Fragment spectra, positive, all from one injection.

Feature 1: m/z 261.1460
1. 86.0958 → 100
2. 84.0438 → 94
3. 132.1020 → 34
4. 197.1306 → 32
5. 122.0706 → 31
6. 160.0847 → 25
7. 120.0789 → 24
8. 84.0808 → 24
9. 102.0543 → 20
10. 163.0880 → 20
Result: Best ion formula, uncertain: C11H21N2O5+. (p = 0.80). Eluted at 0.7 min.
Assigned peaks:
- 84.0438 C4H6NO+
- 84.0808 C5H10N+
- 86.0958 C5H12N+
- 102.0543 C4H8NO2+
- 132.1020 C6H14NO2+
- 163.0880 C9H11N2O+
- 197.1306 C10H17N2O2+
Possible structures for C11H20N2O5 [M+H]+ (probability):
- gamma-Glu-Ile, CCC(C)C(NC(=O)CCC(N)C(=O)O)C(=O)O: 0.05
- Glu-Leu, CC(C)CC(NC(=O)C(N)CCC(=O)O)C(=O)O: 0.03
- gamma-Glutamylleucine, CC(C)CC(NC(=O)CCC(N)C(=O)O)C(=O)O: 0.03
- other: 0.89

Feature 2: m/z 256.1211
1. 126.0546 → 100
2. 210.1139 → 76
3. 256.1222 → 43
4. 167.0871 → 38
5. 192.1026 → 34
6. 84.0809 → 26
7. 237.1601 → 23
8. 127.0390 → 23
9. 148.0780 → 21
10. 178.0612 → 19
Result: Best ion formula, uncertain: C12H18NO5+. (p = 0.69). Eluted at 0.7 min.
Assigned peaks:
- 84.0809 C5H10N+
- 126.0546 C6H8NO2+
- 127.0390 C6H7O3+
- 192.1026 C11H14NO2+
- 210.1139 C11H16NO3+

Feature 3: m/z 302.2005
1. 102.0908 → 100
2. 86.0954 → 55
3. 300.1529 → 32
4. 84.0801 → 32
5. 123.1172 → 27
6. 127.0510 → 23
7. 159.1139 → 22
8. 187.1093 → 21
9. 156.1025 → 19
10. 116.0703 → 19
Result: Best ion formula, uncertain: C15H28NO5+. This scan alone may not settle the call. (p = 0.63). Eluted at 0.7 min.
Assigned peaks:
- 84.0801 C5H10N+
- 86.0954 C5H12N+
- 102.0908 C5H12NO+
- 116.0703 C5H10NO2+
- 123.1172 C9H15+
- 156.1025 C8H14NO2+
Possible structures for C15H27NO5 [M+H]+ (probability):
- CCON1C(C)(C)CC(OC(=O)CCC(=O)O)CC1(C)C: 0.08
- CC1(C)CC(OC(=O)CCC(=O)O)CC(C)(C)N1CCO: 0.03
- other: 0.89

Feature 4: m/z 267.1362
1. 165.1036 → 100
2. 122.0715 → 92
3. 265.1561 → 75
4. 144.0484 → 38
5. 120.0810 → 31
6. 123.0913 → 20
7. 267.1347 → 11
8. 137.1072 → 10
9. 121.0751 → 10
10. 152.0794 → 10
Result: Best ion formula, uncertain: C13H19N2O4+. (p = 0.65). Eluted at 0.7 min.
Assigned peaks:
- 120.0810 C8H10N+
- 121.0751 C7H9N2+
- 123.0913 C7H11N2+
- 137.1072 C8H13N2+
- 165.1036 C9H13N2O+
- 267.1347 C13H19N2O4+ precursor
Possible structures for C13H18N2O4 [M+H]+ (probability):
- H-Thr-Phe-OH, CC(O)C(N)C(=O)NC(Cc1ccccc1)C(=O)O: 0.17
- other: 0.83

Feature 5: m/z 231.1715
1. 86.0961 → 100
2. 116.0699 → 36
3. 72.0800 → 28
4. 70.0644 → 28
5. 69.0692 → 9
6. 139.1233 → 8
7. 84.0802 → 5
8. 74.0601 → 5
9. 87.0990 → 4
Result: [M+H]+ of C11H22N2O3; a weak lead is H-Ile-Val-OH, CCC(C)C(N)C(=O)NC(C(=O)O)C(C)C or something close to it. Class: Carboxylic acids and derivatives. (p = 0.58). Eluted at 0.7 min.
Assigned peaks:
- 69.0692 C5H9+
- 70.0644 C4H8N+
- 72.0800 C4H10N+
- 74.0601 C3H8NO+
- 84.0802 C5H10N+
- 86.0961 C5H12N+
- 116.0699 C5H10NO2+
- 139.1233 C8H15N2+
Possible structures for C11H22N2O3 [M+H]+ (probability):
- H-Ile-Val-OH, CCC(C)C(N)C(=O)NC(C(=O)O)C(C)C: 0.11
- Leucylvaline, CC(C)CC(N)C(=O)NC(C(=O)O)C(C)C: 0.09
- other: 0.80

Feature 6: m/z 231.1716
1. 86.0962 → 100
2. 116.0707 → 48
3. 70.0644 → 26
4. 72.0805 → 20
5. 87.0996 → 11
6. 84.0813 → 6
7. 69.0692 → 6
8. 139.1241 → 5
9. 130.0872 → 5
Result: [M+H]+ of C11H22N2O3; a weak lead is H-Ile-Val-OH, CCC(C)C(N)C(=O)NC(C(=O)O)C(C)C or something close to it. Class: Carboxylic acids and derivatives. (p = 0.58). Eluted at 0.8 min.
Assigned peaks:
- 69.0692 C5H9+
- 70.0644 C4H8N+
- 72.0805 C4H10N+
- 84.0813 C5H10N+
- 86.0962 C5H12N+
- 116.0707 C5H10NO2+
- 130.0872 C6H12NO2+
- 139.1241 C8H15N2+
Possible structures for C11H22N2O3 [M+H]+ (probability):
- H-Ile-Val-OH, CCC(C)C(N)C(=O)NC(C(=O)O)C(C)C: 0.11
- Leucylvaline, CC(C)CC(N)C(=O)NC(C(=O)O)C(C)C: 0.09
- other: 0.80

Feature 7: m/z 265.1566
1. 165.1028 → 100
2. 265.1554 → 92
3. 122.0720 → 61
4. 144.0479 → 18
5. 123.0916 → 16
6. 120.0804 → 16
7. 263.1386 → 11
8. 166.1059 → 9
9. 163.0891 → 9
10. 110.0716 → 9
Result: Best ion formula, uncertain: C14H21N2O3+. This spectrum alone may not be enough to confirm it. (p = 0.53). Eluted at 0.8 min.
Assigned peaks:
- 120.0804 C8H10N+
- 123.0916 C7H11N2+
- 165.1028 C9H13N2O+
- 265.1554 C14H21N2O3+ precursor

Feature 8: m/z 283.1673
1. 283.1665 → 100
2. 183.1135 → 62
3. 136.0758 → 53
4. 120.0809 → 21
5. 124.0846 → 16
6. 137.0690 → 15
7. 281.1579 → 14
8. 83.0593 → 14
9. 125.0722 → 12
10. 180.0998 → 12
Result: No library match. Tentative formulas, best first: C14H23N2O4+ (score 0.14, explains 64%). Eluted at 0.8 min.

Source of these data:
Species: Homo sapiens
Acquired on: maXis
Material: homogenized human fecal material
Method: positive polarity, maXis Q-TOF
Data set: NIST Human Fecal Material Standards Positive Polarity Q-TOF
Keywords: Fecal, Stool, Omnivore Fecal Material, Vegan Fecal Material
